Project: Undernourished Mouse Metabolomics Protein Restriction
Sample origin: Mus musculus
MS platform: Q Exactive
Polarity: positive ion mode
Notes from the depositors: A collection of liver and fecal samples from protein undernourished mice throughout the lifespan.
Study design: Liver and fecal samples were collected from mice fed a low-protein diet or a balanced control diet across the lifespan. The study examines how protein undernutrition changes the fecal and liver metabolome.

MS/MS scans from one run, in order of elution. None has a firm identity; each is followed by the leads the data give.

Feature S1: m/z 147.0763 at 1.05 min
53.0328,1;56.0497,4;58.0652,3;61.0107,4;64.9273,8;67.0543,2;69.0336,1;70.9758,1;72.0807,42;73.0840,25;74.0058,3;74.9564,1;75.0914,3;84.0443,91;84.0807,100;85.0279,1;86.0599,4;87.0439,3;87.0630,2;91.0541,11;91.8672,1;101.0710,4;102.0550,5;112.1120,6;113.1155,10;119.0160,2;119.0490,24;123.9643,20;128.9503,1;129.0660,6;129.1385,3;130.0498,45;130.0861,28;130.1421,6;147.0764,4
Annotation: The ion is C5H11N2O3+.

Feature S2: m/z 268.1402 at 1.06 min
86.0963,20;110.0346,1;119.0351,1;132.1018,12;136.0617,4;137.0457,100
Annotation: Ion C11H18N5O3+, likely [M+H]+ of C11H17N5O3; structure open. Likely class: Carboxylic acids and derivatives.
Annotated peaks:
  86.0963: C5H12N+
  132.1018: C6H14NO2+
  137.0457: C5H5N4O+

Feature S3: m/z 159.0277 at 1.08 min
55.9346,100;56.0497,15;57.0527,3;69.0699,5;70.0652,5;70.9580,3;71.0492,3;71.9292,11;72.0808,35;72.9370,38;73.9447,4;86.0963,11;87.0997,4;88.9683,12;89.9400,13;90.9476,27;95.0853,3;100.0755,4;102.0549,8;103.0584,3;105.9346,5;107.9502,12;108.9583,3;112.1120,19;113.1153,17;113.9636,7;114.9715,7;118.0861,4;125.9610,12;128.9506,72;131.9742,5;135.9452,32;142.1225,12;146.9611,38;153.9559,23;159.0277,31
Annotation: Likely inorganic or metal-containing ion.

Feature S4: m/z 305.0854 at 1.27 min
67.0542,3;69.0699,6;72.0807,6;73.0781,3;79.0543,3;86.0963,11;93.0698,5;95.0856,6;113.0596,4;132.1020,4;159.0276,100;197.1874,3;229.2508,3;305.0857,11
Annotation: Precursor loses C6H10O4 to 159.0276. Small ions: 95.0856 C7H11+, 86.0963 C5H12N+, 72.0807 C4H10N+, 69.0699 C5H9+. No confident formula. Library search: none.

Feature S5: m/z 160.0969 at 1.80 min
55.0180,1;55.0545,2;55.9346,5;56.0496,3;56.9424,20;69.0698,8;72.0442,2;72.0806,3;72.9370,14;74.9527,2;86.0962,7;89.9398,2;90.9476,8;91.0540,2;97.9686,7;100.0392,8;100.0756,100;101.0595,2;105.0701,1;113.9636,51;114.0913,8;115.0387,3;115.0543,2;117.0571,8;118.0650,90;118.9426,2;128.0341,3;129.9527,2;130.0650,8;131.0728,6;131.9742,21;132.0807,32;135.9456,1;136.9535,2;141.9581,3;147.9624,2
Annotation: Ion C7H14NO3+, likely [M+H]+ of C7H13NO3; structure open. Some main peaks are unassigned, so the spectrum may be mixed.

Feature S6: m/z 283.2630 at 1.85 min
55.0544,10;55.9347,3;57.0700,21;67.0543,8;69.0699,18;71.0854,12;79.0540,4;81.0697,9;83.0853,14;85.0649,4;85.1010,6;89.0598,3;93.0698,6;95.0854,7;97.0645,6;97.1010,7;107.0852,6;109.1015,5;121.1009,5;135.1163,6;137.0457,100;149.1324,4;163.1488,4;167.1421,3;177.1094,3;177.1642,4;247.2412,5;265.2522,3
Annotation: The ion is C18H35O2+. Some main peaks are unassigned, so the spectrum may be mixed.

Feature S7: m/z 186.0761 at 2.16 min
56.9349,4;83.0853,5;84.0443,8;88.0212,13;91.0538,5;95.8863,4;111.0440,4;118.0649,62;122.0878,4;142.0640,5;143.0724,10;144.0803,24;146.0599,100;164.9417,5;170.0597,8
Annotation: Small ions: 118.0649 C8H8N+, 84.0443 C4H6NO+. No confident formula. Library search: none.

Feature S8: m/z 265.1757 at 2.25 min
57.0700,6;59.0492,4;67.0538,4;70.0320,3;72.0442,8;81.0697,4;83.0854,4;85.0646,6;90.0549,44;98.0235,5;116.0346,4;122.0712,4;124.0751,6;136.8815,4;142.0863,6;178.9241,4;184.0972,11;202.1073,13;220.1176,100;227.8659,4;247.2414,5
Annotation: Ion C11H25N2O5+, likely [M+NH4]+ of C11H21NO5; structure open. Likely class: Carboxylic acids and derivatives.
Structure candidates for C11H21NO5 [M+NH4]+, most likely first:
  CCOC(=O)CCNC(=O)C(O)C(C)(C)CO: 18%
  CCOCC(C)(C)C(O)C(=O)NCCC(=O)O: 4%
  none of these: 78%
Annotated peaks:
  57.0700: C4H9+
  72.0442: C3H6NO+
  85.0646: C5H9O+
  90.0549: C3H8NO2+
  98.0235: C4H4NO2+
  116.0346: C4H6NO3+
  124.0751: C7H10NO+
  142.0863: C7H12NO2+
  184.0972: C9H14NO3+ (loss of C2H11NO2)
  202.1073: C9H16NO4+ (loss of C2H9NO)
  220.1176: C9H18NO5+ (loss of C2H7N)

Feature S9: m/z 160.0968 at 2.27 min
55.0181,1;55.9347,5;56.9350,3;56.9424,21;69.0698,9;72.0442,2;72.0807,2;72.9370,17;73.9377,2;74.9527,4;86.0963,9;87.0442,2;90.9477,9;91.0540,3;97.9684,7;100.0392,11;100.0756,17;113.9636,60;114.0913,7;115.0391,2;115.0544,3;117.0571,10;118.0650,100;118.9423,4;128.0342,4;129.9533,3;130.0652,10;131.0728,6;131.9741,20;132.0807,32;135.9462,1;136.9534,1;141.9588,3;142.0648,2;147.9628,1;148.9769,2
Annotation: Ion C7H14NO3+, likely [M+H]+ of C7H13NO3; structure open. Some main peaks are unassigned, so the spectrum may be mixed.

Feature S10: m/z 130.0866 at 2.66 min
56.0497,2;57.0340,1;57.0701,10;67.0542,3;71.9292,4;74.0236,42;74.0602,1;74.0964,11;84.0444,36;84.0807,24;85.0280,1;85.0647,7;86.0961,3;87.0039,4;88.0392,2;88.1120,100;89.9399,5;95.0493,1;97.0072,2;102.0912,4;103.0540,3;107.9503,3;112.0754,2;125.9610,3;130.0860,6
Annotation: Ion C6H12NO2+, likely [M+H]+ of C6H11NO2; structure open.
Annotated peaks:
  57.0701: C4H9+ (loss of C2H3NO2)
  74.0236: C2H4NO2+ (loss of C4H8)
  74.0964: C4H12N+ (loss of C2O2)
  84.0444: C4H6NO+ (loss of C2H6O)
  84.0807: C5H10N+ (loss of CH2O2)
  85.0647: C5H9O+ (loss of CH3NO)
  102.0912: C5H12NO+ (loss of CO)
  130.0860: precursor

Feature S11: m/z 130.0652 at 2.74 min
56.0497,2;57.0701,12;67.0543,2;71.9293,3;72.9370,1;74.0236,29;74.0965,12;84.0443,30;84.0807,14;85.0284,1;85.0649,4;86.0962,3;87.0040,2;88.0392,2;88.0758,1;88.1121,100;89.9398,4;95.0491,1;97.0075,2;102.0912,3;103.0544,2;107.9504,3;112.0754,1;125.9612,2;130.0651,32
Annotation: Ion formula probably C9H8N+. May be an in-source fragment.

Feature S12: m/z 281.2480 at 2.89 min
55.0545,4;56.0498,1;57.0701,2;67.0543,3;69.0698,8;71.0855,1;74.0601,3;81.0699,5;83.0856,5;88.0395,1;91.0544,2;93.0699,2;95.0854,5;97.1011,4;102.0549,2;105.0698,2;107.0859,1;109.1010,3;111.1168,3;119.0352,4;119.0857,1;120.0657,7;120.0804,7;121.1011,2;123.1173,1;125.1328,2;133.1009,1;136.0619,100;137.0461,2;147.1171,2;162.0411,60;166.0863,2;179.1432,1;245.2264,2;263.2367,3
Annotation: The ion is C18H33O2+. Some main peaks are unassigned, so the spectrum may be mixed.

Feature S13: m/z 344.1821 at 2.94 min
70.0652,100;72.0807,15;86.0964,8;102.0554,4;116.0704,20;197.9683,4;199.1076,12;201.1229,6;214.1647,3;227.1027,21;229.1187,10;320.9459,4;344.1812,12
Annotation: Likely Pro-Glu-Val, CC(C)C(NC(=O)C(CCC(=O)O)NC(=O)C1CCCN1)C(=O)O or a close isomer (C15H25N3O6, [M+H]+).
Structure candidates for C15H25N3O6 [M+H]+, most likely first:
  Pro-Glu-Val, CC(C)C(NC(=O)C(CCC(=O)O)NC(=O)C1CCCN1)C(=O)O: 75%
  none of these: 25%
Annotated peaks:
  70.0652: C4H8N+
  72.0807: C4H10N+
  86.0964: C5H12N+
  102.0554: C4H8NO2+
  116.0704: C5H10NO2+
  199.1076: C9H15N2O3+
  201.1229: C9H17N2O3+
  227.1027: C10H15N2O4+
  229.1187: C10H17N2O4+
  344.1812: precursor

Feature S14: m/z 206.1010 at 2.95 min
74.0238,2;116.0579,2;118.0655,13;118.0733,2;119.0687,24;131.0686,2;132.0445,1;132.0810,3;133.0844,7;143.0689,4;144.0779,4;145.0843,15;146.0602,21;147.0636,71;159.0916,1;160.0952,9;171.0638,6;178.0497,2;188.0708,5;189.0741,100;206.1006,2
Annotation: The ion is C11H13N2O2+. The selected precursor is its M+1 isotope peak.

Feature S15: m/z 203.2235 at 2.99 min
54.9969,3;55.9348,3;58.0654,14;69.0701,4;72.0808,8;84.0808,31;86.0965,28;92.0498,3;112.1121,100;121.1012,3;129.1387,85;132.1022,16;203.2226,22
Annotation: The ion is C10H27N4+. Likely class: Organonitrogen compounds.
Annotated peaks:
  58.0654: C3H8N+
  72.0808: C4H10N+
  84.0808: C5H10N+
  86.0965: C5H12N+
  129.1387: C7H17N2+ (loss of C3H10N2)
  203.2226: precursor
